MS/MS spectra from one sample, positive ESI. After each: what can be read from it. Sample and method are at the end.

{"spectrum_id": "F1", "pepmass": 448.3071, "peaks": [[76.0395, 28, "C2H6NO2+"], [145.1021, 16, "C11H13+"], [147.1177, 9, "C11H15+"], [158.0815, 13, "C7H12NO3+"], [199.1488, 31, "C15H19+"], [200.7610, 13], [209.1318, 12], [213.1645, 11, "C16H21+"], [225.1623, 9], [227.1798, 12, "C17H23+"], [309.2575, 80, "C23H33+"], [313.6722, 8], [319.2433, 36, "C24H31+"], [337.2533, 68, "C24H33O+"], [355.2642, 47, "C24H35O2+"], [412.2870, 100], [430.2953, 35, "C26H40NO4+"], [448.3056, 31, "precursor"]]}
ID: Ion C26H42NO5+, likely [M+H]+ of C26H41NO5; structure open. Class: Steroids and steroid derivatives. Retention 5.1 min. Energy setting: 30.
Chance of each structure for C26H41NO5 [M+H]+: CC(CCC(=O)NCC(=O)O)C1CCC2C3CCC4CC(O)CCC4(C)C3CC(=O)C12C (in silico), p=16%; not listed, p=84%

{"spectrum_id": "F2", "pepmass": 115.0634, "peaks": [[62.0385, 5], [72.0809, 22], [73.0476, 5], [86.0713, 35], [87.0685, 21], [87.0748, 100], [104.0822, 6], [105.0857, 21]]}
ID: No confident match or formula. The spectrum may be mixed. Retention 5.1 min. Energy setting: 30.

{"spectrum_id": "F3", "precursor_charge": "1+", "pepmass": 495.3804, "peaks": [[76.0394, 7, "C2H6NO2+"], [135.1172, 2], [158.0812, 4], [215.1802, 4, "C16H23+"], [321.2582, 7], [339.2679, 15], [397.3292, 7], [414.3009, 100, "C26H40NO3+"], [415.3404, 17], [432.3105, 21], [450.3224, 6, "C26H44NO5+"], [495.3780, 5, "precursor"]]}
ID: Ion C28H51N2O5+, likely [M+NH4]+ of C28H47NO5; structure open. Class: Steroids and steroid derivatives. Retention 5.1 min. Energy setting: 30.
Chance of each structure for C28H47NO5 [M+NH4]+: CCOC(=O)CNC(=O)CCC(C)C1CCC2C3CCC4CC(O)CCC4(C)C3CC(O)C12C, p=6%; CCOC(=O)CNC(=O)CCC(C)C1CCC2C3C(O)CC4CC(O)CCC4(C)C3CCC12C, p=6%; CCOC1CCC2(C)C(C1)CC(O)C1C2CCC2(C)C(C(C)CCC(=O)NCC(=O)O)CCC12 (in silico), p=3%; not listed, p=85%

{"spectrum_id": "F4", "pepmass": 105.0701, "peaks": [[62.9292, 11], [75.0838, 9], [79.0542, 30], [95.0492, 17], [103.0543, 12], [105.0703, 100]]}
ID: Composition C8H9+; not identified further. A better scan would help confirm this. Retention 5.0 min. Energy setting: 30.

{"spectrum_id": "F5", "precursor_charge": "1+", "pepmass": 525.3910, "peaks": [[50.9816, 6], [145.1019, 8, "C11H13+"], [196.8279, 12], [196.8497, 33], [213.1629, 9], [253.1958, 6, "C19H25+"], [262.7276, 7], [304.1760, 11, "C14H26NO6+"], [354.1130, 8], [379.3001, 29, "C27H39O+"], [454.3336, 100, "C29H44NO3+"], [472.3430, 50, "C29H46NO4+"]]}
ID: Ion C29H53N2O6+, likely [M+NH4]+ of C29H49NO6; structure open. Retention 5.2 min. Energy setting: 30.

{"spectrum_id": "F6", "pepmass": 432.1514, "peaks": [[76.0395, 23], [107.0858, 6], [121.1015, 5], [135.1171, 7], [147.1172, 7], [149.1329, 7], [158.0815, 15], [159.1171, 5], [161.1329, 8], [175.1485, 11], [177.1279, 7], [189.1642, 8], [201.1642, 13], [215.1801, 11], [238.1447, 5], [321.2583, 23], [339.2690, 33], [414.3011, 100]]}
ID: Ion formula probably C18H26NO11+. Another ion of the same compound would help confirm this. Much of the strong signal is not assigned to this ion. The spectrum may be mixed. Retention 4.9 min. Energy setting: 30.

{"spectrum_id": "F7", "precursor_charge": "1+", "pepmass": 472.3044, "peaks": [[98.0214, 1, "C2H5NNaO2+"], [118.0703, 1], [397.2719, 5, "C24H38NaO3+"], [454.2937, 6, "C26H41NNaO4+"], [472.3044, 100, "precursor"]]}
ID: Tentatively glycodeoxycholic acid, CC(CCC(=O)NCC(=O)O)C1CCC2C3CCC4CC(O)CCC4(C)C3CC(O)C12C (C26H43NO5, [M+Na]+). Retention 5.0 min. Energy setting: 30.
Chance of each structure for C26H43NO5 [M+Na]+: glycodeoxycholic acid, CC(CCC(=O)NCC(=O)O)C1CCC2C3CCC4CC(O)CCC4(C)C3CC(O)C12C, p=55%; Glycoursodeoxycholic acid, CC(CCC(=O)NCC(=O)O)C1CCC2C3C(O)CC4CC(O)CCC4(C)C3CCC12C, p=7%; Glycohyodeoxycholic acid, CC(CCC(=O)NCC(=O)O)C1CCC2C3CC(O)C4CC(O)CCC4(C)C3CCC12C, p=4%; not listed, p=34%

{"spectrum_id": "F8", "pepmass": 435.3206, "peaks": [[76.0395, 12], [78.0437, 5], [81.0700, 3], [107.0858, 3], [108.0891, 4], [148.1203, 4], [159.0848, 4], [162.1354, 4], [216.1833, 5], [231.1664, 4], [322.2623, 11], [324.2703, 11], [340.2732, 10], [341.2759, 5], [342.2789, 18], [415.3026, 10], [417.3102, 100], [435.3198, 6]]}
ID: Losses from the precursor: H2O to 417.3102. Fragments with one fitting formula: 76.0395 C2H6NO2+. Tentative formulas, best first: C23H44N2NaO4+, score 0.08. Retention 5.0 min. Energy setting: 30.

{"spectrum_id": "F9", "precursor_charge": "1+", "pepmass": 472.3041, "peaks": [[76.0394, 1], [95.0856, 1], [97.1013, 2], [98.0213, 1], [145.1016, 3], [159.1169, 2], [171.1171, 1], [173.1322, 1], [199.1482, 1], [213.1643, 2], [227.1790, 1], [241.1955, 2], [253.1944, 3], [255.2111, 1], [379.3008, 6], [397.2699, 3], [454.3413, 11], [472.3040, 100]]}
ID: Ion formula probably C26H43NNaO5+. Retention 5.1 min. Energy setting: 30.

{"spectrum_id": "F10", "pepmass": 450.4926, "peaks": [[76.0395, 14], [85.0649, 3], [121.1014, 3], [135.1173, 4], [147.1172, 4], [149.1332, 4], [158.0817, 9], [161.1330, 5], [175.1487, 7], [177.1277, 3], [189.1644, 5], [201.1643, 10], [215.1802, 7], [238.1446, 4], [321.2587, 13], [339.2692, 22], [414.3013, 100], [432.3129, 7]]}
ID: Fragments with one fitting formula: 161.1330 C12H17+, 158.0817 C7H12NO3+, 76.0395 C2H6NO2+. Retention 4.9 min. Energy setting: 30.

{"spectrum_id": "F11", "pepmass": 257.1139, "peaks": [[53.9069, 1], [82.0651, 2, "C5H8N+"], [93.0699, 1], [97.0284, 1], [108.0447, 10, "C6H6NO+"], [113.8915, 1], [117.1183, 1], [125.0712, 18, "C6H9N2O+"], [145.1016, 1], [147.1175, 1], [149.0234, 2, "C8H5O3+"], [159.1167, 1], [183.1170, 4], [197.1326, 2], [205.8401, 1], [239.1796, 12], [240.0875, 29, "C11H14NO5+"], [257.1136, 100, "precursor"]]}
ID: Ion C11H17N2O5+, likely [M+H]+ of C11H16N2O5; structure open. Retention 4.9 min. Energy setting: 30.
Chance of each structure for C11H16N2O5 [M+H]+: 1-(beta-Ribofuranosyl)-1,4-dihydronicotinamide, NC(=O)C1=CN(C2OC(CO)C(O)C2O)C=CC1, p=46%; NC(=O)C1=CN(C2(O)COC(CO)C2O)C=CC1, p=3%; not listed, p=51%

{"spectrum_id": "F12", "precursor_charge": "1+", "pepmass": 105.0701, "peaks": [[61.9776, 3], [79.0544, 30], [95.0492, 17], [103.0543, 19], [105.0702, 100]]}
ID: Composition C8H9+; not identified further. Retention 5.0 min. Energy setting: 30.

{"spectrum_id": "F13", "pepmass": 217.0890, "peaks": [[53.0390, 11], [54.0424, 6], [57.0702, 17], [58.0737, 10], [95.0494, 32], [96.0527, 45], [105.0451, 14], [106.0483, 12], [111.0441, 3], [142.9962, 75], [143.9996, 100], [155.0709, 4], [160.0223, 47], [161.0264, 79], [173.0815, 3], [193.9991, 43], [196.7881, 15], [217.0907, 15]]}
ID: Likely magnesium adduct ion: MgC4H16N3O4Na+. Retention 5.2 min. Energy setting: 30.

{"spectrum_id": "F14", "precursor_charge": "1+", "pepmass": 472.3045, "peaks": [[98.0213, 1, "C2H5NNaO2+"], [118.0705, 1], [304.1890, 1, "C16H27NNaO3+"], [397.2717, 4, "C24H38NaO3+"], [454.2937, 6, "C26H41NNaO4+"], [472.3046, 100, "precursor"]]}
ID: Tentatively glycodeoxycholic acid, CC(CCC(=O)NCC(=O)O)C1CCC2C3CCC4CC(O)CCC4(C)C3CC(O)C12C (C26H43NO5, [M+Na]+). Class: Steroids and steroid derivatives. Retention 5.1 min. Energy setting: 30.
Chance of each structure for C26H43NO5 [M+Na]+: glycodeoxycholic acid, CC(CCC(=O)NCC(=O)O)C1CCC2C3CCC4CC(O)CCC4(C)C3CC(O)C12C, p=55%; Glycoursodeoxycholic acid, CC(CCC(=O)NCC(=O)O)C1CCC2C3C(O)CC4CC(O)CCC4(C)C3CCC12C, p=7%; Glycohyodeoxycholic acid, CC(CCC(=O)NCC(=O)O)C1CCC2C3CC(O)C4CC(O)CCC4(C)C3CCC12C, p=4%; not listed, p=34%

{"spectrum_id": "F15", "precursor_charge": "1+", "pepmass": 508.3631, "peaks": [[59.0607, 100], [76.0395, 4, "C2H6NO2+"], [97.1015, 4], [145.1014, 6, "C11H13+"], [159.1176, 4, "C12H15+"], [173.1335, 4], [200.1291, 4], [213.1644, 6, "C16H21+"], [227.1801, 7, "C17H23+"], [241.1965, 5, "C18H25+"], [253.1961, 8, "C19H25+"], [255.2123, 4, "C19H27+"], [281.2281, 4], [361.2902, 4], [379.3010, 22, "C27H39O+"], [454.3324, 77, "C29H44NO3+"], [472.3436, 15, "C29H46NO4+"]]}
ID: Ion C29H50NO6+, likely [M+H]+ of C29H49NO6; structure open. Class: Steroids and steroid derivatives. Retention 5.2 min. Energy setting: 30.
Chance of each structure for C29H49NO6 [M+H]+: CC(CCCC(C)C1CCC2C3C(O)CC4CC(O)CCC4(C)C3CC(O)C12C)C(=O)NCC(=O)O (in silico), p=12%; not listed, p=88%

{"spectrum_id": "F16", "precursor_charge": "1+", "pepmass": 472.3046, "peaks": [[98.0215, 1, "C2H5NNaO2+"], [118.0706, 1], [118.0803, 1], [304.1703, 1], [397.2720, 7, "C24H38NaO3+"], [454.2937, 7, "C26H41NNaO4+"], [472.3045, 100, "precursor"]]}
ID: Tentatively glycodeoxycholic acid, CC(CCC(=O)NCC(=O)O)C1CCC2C3CCC4CC(O)CCC4(C)C3CC(O)C12C (C26H43NO5, [M+Na]+). Class: Steroids and steroid derivatives. Retention 5.0 min. Energy setting: 30.
Chance of each structure for C26H43NO5 [M+Na]+: glycodeoxycholic acid, CC(CCC(=O)NCC(=O)O)C1CCC2C3CCC4CC(O)CCC4(C)C3CC(O)C12C, p=53%; CC(CCC(=O)NCC(=O)O)C1CCC2C3C(O)CC4CCCCC4(C)C3CC(O)C12C (in silico), p=6%; Glycohyodeoxycholic acid, CC(CCC(=O)NCC(=O)O)C1CCC2C3CC(O)C4CC(O)CCC4(C)C3CCC12C, p=4%; not listed, p=37%

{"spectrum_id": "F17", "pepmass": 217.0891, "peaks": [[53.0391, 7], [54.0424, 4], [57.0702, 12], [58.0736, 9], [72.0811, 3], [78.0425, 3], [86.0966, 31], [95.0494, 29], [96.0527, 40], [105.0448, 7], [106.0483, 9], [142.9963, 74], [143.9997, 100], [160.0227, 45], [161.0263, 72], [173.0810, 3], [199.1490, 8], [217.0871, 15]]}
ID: Likely magnesium adduct ion: MgC4H16N3O4Na+. Retention 4.9 min. Energy setting: 30.

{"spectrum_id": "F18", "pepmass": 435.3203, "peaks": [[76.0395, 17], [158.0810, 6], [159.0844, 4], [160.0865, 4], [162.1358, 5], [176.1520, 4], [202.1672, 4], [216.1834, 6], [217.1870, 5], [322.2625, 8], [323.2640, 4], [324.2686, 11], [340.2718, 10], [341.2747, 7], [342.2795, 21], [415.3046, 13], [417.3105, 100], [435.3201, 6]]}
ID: Losses from the precursor: H2O to 417.3105. Fragments with one fitting formula: 76.0395 C2H6NO2+. Retention 4.9 min. Energy setting: 30.

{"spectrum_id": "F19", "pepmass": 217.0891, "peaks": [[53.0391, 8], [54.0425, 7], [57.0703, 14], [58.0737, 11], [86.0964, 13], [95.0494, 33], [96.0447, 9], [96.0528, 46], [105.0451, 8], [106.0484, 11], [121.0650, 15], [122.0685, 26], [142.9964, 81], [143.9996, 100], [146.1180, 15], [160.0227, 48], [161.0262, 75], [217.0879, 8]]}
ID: Likely magnesium adduct ion: MgC4H16N3O4Na+. Retention 5.0 min. Energy setting: 30.

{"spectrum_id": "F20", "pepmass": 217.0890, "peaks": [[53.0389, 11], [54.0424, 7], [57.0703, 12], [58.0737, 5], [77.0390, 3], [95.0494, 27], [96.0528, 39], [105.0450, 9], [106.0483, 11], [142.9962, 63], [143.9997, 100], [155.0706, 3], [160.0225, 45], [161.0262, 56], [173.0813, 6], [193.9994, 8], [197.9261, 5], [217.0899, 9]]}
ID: Likely magnesium adduct ion: MgC4H16N3O4Na+. Retention 5.2 min. Energy setting: 30.

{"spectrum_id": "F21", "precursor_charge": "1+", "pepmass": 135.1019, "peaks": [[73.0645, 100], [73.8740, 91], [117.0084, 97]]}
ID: Ion C6H15O3+, likely [M+H]+ of C6H14O3; structure open. Retention 5.3 min. Energy setting: 30.

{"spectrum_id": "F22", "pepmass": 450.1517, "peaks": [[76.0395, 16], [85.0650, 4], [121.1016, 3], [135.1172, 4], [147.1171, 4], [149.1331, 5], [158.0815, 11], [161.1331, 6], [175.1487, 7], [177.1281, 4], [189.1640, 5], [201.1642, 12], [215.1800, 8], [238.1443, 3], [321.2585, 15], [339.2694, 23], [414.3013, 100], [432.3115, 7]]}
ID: Fragments with one fitting formula: 161.1331 C12H17+, 158.0815 C7H12NO3+, 149.1331 C11H17+, 76.0395 C2H6NO2+. The spectrum may be mixed. Retention 4.9 min. Energy setting: 30.

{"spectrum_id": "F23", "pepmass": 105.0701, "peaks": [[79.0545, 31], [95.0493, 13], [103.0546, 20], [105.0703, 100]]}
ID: Composition C8H9+; not identified further. Retention 4.9 min. Energy setting: 30.

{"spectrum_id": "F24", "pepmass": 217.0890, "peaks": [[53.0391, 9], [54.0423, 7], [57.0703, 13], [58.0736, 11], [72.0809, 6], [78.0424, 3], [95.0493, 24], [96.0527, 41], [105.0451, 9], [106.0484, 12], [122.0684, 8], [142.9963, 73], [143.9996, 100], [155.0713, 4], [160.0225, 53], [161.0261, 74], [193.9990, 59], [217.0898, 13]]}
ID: Likely magnesium adduct ion: MgC4H16N3O4Na+. Retention 5.1 min. Energy setting: 30.

{"spectrum_id": "F25", "precursor_charge": "1+", "pepmass": 472.3041, "peaks": [[98.0213, 1, "C2H5NNaO2+"], [118.0704, 1], [397.2716, 1, "C24H38NaO3+"], [454.2945, 5, "C26H41NNaO4+"], [472.3045, 100, "precursor"]]}
ID: Tentatively glycodeoxycholic acid, CC(CCC(=O)NCC(=O)O)C1CCC2C3CCC4CC(O)CCC4(C)C3CC(O)C12C (C26H43NO5, [M+Na]+). Class: Steroids and steroid derivatives. Retention 4.9 min. Energy setting: 30.
Chance of each structure for C26H43NO5 [M+Na]+: glycodeoxycholic acid, CC(CCC(=O)NCC(=O)O)C1CCC2C3CCC4CC(O)CCC4(C)C3CC(O)C12C, p=55%; Glycoursodeoxycholic acid, CC(CCC(=O)NCC(=O)O)C1CCC2C3C(O)CC4CC(O)CCC4(C)C3CCC12C, p=7%; Glycohyodeoxycholic acid, CC(CCC(=O)NCC(=O)O)C1CCC2C3CC(O)C4CC(O)CCC4(C)C3CCC12C, p=4%; not listed, p=34%

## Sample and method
MS platform: Thermo Q Exactive Plus Orbitrap
Run details: run type: pooled QC; method: HILIC, positive mode; material: Jejunum
Dataset: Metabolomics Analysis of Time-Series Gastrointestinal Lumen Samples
